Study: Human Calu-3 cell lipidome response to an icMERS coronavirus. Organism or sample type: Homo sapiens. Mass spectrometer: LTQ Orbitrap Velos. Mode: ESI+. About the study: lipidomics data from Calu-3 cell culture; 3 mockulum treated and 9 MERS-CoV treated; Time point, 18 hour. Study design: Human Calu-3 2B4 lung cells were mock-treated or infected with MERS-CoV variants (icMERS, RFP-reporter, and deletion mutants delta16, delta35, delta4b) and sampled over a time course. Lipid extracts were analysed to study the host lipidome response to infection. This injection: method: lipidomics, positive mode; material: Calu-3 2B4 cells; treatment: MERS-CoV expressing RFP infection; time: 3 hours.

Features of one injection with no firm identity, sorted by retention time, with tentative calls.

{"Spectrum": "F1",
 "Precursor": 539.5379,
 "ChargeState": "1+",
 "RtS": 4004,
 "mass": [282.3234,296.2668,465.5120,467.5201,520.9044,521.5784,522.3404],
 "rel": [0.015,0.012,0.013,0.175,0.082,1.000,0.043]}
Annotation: Reads as inorganic or metal-containing ion.

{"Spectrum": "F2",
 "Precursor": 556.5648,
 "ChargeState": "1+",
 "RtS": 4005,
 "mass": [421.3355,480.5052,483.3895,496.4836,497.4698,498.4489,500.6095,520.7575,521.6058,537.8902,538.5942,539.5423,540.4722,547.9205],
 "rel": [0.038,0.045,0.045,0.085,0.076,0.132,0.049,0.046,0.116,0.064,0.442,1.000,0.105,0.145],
 "assignment": ["","","","","","","","","","","","C35H71O3+ (NH3 lost)","",""]}
Annotation: Best ion formula, uncertain: C35H74NO3+.

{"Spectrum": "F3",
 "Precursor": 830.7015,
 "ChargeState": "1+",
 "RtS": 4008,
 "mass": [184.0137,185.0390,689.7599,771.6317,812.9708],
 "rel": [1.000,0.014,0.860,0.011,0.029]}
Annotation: Best ion formula, uncertain: C48H97NO7P+. This scan alone may not settle the call.

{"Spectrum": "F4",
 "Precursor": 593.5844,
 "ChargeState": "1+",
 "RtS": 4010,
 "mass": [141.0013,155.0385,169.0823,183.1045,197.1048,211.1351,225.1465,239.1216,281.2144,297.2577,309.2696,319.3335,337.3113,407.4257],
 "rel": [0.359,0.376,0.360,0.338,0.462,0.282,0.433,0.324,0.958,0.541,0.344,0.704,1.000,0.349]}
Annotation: Best ion formula, uncertain: C39H77O3+. This scan alone may not settle the call. Much of the strong signal is not assigned to this ion.

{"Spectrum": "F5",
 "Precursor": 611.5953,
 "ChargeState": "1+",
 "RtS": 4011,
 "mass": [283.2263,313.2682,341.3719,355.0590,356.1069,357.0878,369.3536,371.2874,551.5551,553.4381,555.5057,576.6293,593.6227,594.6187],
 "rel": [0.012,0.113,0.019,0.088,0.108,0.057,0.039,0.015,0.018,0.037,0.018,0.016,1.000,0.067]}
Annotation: Composition C39H79O4+; not identified further. This scan alone may not settle the call. Much of the strong signal is not assigned to this ion.

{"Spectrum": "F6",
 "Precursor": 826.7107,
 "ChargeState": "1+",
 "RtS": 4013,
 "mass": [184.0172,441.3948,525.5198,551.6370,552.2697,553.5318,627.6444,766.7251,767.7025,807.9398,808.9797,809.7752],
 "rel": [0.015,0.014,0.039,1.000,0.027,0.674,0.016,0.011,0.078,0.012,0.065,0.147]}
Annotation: Composition C49H96NO8+; not identified further. This scan alone may not settle the call.

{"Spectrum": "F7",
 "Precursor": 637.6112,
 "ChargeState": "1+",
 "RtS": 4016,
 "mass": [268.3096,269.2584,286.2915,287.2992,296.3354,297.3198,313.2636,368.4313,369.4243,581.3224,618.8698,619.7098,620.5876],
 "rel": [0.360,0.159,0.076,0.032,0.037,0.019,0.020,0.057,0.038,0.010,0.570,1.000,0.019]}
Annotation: Reads as inorganic or metal-containing ion. This scan alone may not settle the call.

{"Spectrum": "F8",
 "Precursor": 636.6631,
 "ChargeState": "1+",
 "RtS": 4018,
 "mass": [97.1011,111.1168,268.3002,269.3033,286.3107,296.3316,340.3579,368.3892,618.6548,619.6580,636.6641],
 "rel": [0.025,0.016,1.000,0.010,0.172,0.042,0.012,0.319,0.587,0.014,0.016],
 "assignment": ["","","C18H38N+","","C18H40NO+","C20H42N+","","C24H50NO+","C42H84NO+ (H2O lost)","","precursor"]}
Annotation: Tentatively N-[(2S,3R)-3-hydroxyoctadecan-2-yl]tetracosanamide, CCCCCCCCCCCCCCCCCCCCCCCC(=O)NC(C)C(O)CCCCCCCCCCCCCCC or a related isomer (C42H85NO2, [M+H]+).
Structure candidates for C42H85NO2 [M+H]+, most likely first: 0.53 N-[(2S,3R)-3-hydroxyoctadecan-2-yl]tetracosanamide, CCCCCCCCCCCCCCCCCCCCCCCC(=O)NC(C)C(O)CCCCCCCCCCCCCCC; 0.05 N-(1-hydroxyoctadecan-2-yl)tetracosanamide, CCCCCCCCCCCCCCCCCCCCCCCC(=O)NC(CO)CCCCCCCCCCCCCCCC; 0.42 not listed
